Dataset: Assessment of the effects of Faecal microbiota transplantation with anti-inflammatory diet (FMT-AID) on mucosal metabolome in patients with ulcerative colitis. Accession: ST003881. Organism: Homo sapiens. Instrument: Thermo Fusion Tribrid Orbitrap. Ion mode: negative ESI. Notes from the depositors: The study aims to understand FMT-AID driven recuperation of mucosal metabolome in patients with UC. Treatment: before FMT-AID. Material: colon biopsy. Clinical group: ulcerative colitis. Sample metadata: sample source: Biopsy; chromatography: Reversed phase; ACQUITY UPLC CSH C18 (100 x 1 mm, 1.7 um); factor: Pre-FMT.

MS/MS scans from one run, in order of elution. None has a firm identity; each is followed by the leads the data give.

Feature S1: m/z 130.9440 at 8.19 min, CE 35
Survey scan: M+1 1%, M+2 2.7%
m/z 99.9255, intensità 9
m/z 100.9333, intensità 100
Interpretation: Reads as inorganic or metal-containing ion.

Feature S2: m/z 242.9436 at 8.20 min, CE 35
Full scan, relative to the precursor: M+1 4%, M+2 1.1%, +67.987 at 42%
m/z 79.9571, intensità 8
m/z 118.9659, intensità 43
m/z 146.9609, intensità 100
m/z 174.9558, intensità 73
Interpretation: Reads as inorganic or metal-containing ion. This scan alone may not settle the call.

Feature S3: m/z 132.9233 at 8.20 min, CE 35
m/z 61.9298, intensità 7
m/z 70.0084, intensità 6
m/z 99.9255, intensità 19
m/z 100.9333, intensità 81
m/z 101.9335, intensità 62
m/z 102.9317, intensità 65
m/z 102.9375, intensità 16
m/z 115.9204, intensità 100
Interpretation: Reads as inorganic or metal-containing ion.

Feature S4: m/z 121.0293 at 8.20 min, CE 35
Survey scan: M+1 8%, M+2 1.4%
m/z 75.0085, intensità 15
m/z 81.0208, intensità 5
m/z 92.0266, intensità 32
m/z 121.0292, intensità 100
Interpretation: Tentatively 4-hydroxybenzaldehyde, O=Cc1ccc(O)cc1 (C7H6O2, [M-H]-). Class: Organooxygen compounds. This scan alone may not settle the call.
Structure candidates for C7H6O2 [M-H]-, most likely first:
- 4-hydroxybenzaldehyde, O=Cc1ccc(O)cc1: 61%
- 3-Hydroxybenzaldehyde, O=Cc1cccc(O)c1: 17%
- none of these: 22%

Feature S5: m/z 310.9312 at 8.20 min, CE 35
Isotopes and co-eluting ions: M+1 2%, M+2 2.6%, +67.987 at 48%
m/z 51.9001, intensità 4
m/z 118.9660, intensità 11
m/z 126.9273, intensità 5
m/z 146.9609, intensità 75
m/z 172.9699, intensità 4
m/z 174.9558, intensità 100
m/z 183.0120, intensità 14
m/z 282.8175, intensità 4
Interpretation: Reads as inorganic or metal-containing ion.

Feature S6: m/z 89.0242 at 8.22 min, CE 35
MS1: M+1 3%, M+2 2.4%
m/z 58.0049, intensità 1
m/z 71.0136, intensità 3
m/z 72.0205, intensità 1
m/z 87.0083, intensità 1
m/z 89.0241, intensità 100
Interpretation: Tentatively Dihydroxyacetone, O=C(CO)CO or a related isomer (C3H6O3, [M-H]-).

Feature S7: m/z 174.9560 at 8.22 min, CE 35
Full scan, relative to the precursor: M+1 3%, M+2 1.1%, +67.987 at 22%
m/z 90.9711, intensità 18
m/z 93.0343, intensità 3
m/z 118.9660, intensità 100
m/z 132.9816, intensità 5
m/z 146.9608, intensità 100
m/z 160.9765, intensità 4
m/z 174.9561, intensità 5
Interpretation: Probably not a sample metabolite as such: calcium adduct ion, CaC3H3O6-.

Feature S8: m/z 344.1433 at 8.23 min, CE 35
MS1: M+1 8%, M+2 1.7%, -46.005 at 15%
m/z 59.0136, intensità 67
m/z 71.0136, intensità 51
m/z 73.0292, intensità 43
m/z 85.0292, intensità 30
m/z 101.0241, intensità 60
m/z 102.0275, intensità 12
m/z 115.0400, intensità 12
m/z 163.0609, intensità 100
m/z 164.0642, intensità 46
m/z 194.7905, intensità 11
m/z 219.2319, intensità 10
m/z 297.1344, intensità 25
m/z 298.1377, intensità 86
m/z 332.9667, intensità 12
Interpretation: Ion formula C16H23O8-; adduct and structure open. The selected precursor is its M+1 isotope peak.
